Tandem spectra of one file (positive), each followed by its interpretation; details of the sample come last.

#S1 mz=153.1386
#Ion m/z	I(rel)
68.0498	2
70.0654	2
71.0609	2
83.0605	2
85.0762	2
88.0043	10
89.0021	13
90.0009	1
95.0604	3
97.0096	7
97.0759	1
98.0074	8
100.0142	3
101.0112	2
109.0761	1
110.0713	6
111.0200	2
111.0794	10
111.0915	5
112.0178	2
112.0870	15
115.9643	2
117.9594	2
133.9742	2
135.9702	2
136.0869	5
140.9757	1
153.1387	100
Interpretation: Composition C9H17N2+; not identified further. A better scan would help confirm this. Observed at 455 s.

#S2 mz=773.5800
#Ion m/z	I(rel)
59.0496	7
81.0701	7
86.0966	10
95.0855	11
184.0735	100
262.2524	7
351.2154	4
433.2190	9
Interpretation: Tentative composition C42H82N2O8P+. Another ion of the same compound would help confirm this. Observed at 451 s.
Peak assignments: 59.0496 C3H7O+; 81.0701 C6H9+; 86.0966 C5H12N+; 95.0855 C7H11+; 184.0735 C5H15NO4P+; 262.2524 C18H32N+; 351.2154 C20H31O5+

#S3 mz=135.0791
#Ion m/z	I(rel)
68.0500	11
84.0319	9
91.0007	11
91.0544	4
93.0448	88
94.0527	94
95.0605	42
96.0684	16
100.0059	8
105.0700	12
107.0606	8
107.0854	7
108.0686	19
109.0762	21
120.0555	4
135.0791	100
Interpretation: Mass differences fit HCN to 108.0686. Small ions: 107.0854 C8H11+, 107.0606 C6H7N2+, 105.0700 C8H9+, 95.0605 C5H7N2+, 93.0448 C5H5N2+, 68.0500 C4H6N+. Observed at 452 s.

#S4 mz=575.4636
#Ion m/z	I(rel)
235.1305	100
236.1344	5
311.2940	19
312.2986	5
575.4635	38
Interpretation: Tentative composition C34H64NaO5+. Another ion of the same compound would help confirm this. Observed at 452 s.
Peak assignments: 235.1305 C12H20NaO3+; 311.2940 C20H39O2+; 575.4635 C34H64NaO5+ (precursor)

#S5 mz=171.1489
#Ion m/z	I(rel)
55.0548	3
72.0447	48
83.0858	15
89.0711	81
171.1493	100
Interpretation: Ion C9H19N2O+, likely [M+H]+ of C9H18N2O; structure open. Observed at 452 s.
Peak assignments: 55.0548 C4H7+ (loss of C5H12N2O); 72.0447 C3H6NO+ (loss of C6H13N); 83.0858 C6H11+ (loss of C3H8N2O); 89.0711 C3H9N2O+ (loss of C6H10); 171.1493 C9H19N2O+ (precursor)
Chance of each structure for C9H18N2O [M+H]+: 3-Cyclohexyl-1,1-dimethylurea, CN(C)C(=O)NC1CCCCC1 0.28; other 0.72

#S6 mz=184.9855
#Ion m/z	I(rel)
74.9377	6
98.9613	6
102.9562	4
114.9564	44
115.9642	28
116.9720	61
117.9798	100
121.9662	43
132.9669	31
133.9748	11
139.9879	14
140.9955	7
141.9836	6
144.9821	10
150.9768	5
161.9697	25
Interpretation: Likely inorganic or metal-containing ion. Observed at 454 s.

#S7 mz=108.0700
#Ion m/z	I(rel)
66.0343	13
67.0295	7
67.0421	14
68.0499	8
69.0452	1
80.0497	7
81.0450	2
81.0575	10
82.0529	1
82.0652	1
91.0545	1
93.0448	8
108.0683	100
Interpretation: Small ions: 93.0448 C5H5N2+, 81.0450 C4H5N2+, 80.0497 C5H6N+, 68.0499 C4H6N+, 67.0295 C3H3N2+, 66.0343 C4H4N+. Observed at 453 s.

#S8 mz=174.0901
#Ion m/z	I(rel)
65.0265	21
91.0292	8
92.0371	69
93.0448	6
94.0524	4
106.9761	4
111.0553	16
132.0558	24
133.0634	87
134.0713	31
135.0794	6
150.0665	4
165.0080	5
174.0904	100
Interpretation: Not annotated. Observed at 453 s.

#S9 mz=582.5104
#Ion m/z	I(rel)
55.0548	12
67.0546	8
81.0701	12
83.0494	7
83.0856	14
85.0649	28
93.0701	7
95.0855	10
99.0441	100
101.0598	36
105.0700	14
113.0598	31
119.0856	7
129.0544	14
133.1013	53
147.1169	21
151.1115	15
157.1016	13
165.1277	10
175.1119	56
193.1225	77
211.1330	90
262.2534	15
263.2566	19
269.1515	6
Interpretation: Formula candidates: C35H68NO5+ (score 0.74, explains 96%). Top candidate: [M+NH4]+ of C35H64O5. If C35H68NO5+: assigned ions: 262.2534 C18H32N+, 211.1330 C12H19O3+, 193.1225 C12H17O2+, 175.1119 C12H15O+, 165.1277 C11H17O+, 157.1016 C12H13+, 151.1115 C10H15O+, 147.1169 C11H15+, 129.0544 C6H9O3+, 119.0856 C9H11+, 113.0598 C6H9O2+, 105.0700 C8H9+, 101.0598 C5H9O2+, 99.0441 C5H7O2+, 95.0855 C7H11+, 93.0701 C7H9+, 85.0649 C5H9O+, 83.0856 C6H11+, 83.0494 C5H7O+, 81.0701 C6H9+, 67.0546 C5H7+, 55.0548 C4H7+. Observed at 454 s.

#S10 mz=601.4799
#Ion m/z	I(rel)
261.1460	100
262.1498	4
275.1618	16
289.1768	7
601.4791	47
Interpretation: Formula candidates: C33H65N2O7+ (score 0.17, explains 90%). Observed at 455 s.

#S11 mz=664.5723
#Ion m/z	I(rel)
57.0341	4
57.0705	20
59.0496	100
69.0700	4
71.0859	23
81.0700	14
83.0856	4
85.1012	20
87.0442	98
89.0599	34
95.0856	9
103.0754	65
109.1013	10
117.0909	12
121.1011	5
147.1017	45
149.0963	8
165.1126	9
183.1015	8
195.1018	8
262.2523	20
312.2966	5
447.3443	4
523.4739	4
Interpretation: Small ions: 109.1013 C8H13+, 95.0856 C7H11+, 89.0599 C4H9O2+, 87.0442 C4H7O2+, 85.1012 C6H13+, 81.0700 C6H9+, 71.0859 C5H11+, 59.0496 C3H7O+, 57.0705 C4H9+. Often a marker: 89.0599 (polyethylene glycol unit); isomers are possible. Formula candidates: C37H78NO8+ (score 0.43, explains 98%). Observed at 458 s.

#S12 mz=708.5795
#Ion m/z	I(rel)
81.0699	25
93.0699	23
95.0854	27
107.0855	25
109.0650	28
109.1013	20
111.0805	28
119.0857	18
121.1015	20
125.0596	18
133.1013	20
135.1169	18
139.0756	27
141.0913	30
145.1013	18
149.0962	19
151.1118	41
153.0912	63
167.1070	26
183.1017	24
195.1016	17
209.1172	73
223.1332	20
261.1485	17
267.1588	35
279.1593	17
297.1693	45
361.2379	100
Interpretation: Small ions: 145.1013 C11H13+, 119.0857 C9H11+, 109.1013 C8H13+, 107.0855 C8H11+, 95.0854 C7H11+, 93.0699 C7H9+, 81.0699 C6H9+. Formula candidates: C42H78NO7+ (score 0.40, explains 100%). Observed at 456 s.

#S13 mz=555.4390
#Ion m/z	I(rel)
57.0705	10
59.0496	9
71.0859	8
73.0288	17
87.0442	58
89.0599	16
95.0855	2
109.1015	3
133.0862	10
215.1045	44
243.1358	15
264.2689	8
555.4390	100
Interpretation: Small ions: 89.0599 C4H9O2+, 87.0442 C4H7O2+, 73.0288 C3H5O2+, 71.0859 C5H11+, 59.0496 C3H7O+, 57.0705 C4H9+. Often a marker: 89.0599 (polyethylene glycol unit); isomers are possible. Observed at 457 s.

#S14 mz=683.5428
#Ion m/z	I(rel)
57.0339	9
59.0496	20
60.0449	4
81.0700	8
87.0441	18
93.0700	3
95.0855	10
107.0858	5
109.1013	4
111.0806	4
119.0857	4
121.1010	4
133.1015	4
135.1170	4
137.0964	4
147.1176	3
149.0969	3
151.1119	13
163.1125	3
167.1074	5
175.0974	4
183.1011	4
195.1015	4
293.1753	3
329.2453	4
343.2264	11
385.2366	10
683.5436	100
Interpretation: Small ions: 163.1125 C11H15O+, 149.0969 C10H13O+, 147.1176 C11H15+, 119.0857 C9H11+, 109.1013 C8H13+, 107.0858 C8H11+, 95.0855 C7H11+, 93.0700 C7H9+, 87.0441 C4H7O2+, 81.0700 C6H9+, 60.0449 C2H6NO+, 59.0496 C3H7O+, 57.0339 C3H5O+. Observed at 458 s.

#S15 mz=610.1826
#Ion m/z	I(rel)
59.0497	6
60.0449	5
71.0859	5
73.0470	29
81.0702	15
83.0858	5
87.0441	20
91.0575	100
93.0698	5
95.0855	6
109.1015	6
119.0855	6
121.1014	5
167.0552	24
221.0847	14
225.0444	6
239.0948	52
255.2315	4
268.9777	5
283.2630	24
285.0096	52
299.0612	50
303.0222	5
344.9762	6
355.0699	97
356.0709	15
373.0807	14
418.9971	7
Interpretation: Likely siloxane background ion. Observed at 457 s.

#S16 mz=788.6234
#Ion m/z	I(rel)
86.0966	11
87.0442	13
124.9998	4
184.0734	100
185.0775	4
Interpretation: Small ions: 87.0442 C4H7O2+, 86.0966 C5H12N+. Observed at 456 s.

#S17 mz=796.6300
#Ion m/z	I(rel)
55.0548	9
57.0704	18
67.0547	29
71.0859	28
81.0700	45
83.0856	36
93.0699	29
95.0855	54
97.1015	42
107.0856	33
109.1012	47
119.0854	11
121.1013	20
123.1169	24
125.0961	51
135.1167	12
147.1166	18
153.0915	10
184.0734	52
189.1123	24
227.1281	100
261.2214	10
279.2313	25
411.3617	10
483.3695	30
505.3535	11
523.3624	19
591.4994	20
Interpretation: Small ions: 147.1166 C11H15+, 123.1169 C9H15+, 119.0854 C9H11+, 109.1012 C8H13+, 107.0856 C8H11+, 97.1015 C7H13+, 95.0855 C7H11+, 93.0699 C7H9+, 83.0856 C6H11+, 81.0700 C6H9+, 71.0859 C5H11+, 67.0547 C5H7+, 57.0704 C4H9+, 55.0548 C4H7+. Observed at 451 s.

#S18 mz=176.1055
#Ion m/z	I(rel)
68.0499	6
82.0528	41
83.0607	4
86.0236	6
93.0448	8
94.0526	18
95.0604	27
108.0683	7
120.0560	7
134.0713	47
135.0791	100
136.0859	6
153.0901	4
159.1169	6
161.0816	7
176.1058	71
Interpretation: Small ions: 68.0499 C4H6N+. Observed at 451 s.

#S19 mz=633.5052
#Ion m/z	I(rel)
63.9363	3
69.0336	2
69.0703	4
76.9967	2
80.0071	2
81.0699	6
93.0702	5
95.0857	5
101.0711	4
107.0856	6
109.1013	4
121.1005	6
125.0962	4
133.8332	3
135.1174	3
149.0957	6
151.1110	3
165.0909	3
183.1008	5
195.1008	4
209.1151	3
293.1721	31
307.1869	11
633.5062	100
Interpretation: Tentative composition C37H70NaO6+. Observed at 457 s.
Peak assignments: 69.0336 C4H5O+; 69.0703 C5H9+; 81.0699 C6H9+; 93.0702 C7H9+; 95.0857 C7H11+; 107.0856 C8H11+; 109.1013 C8H13+; 149.0957 C10H13O+; 151.1110 C10H15O+; 165.0909 C10H13O2+; 183.1008 C10H15O3+; 195.1008 C11H15O3+; 209.1151 C10H18NaO3+; 293.1721 C15H26NaO4+; 307.1869 C16H28NaO4+; 633.5062 C37H70NaO6+ (precursor)

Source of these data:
Species: Homo sapiens
MS platform: Q Exactive
Study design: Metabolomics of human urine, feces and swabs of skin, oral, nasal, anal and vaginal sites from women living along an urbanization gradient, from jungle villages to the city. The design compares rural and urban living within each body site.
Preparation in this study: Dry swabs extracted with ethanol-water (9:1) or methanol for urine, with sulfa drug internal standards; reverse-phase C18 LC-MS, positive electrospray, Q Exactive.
Sample metadata: extract: ethanol-water (9:1); material: vagina; method: C18 positive ESI, Q Exactive; clinical group: healthy
Project: Amerindians UrbanizationGradient
Repository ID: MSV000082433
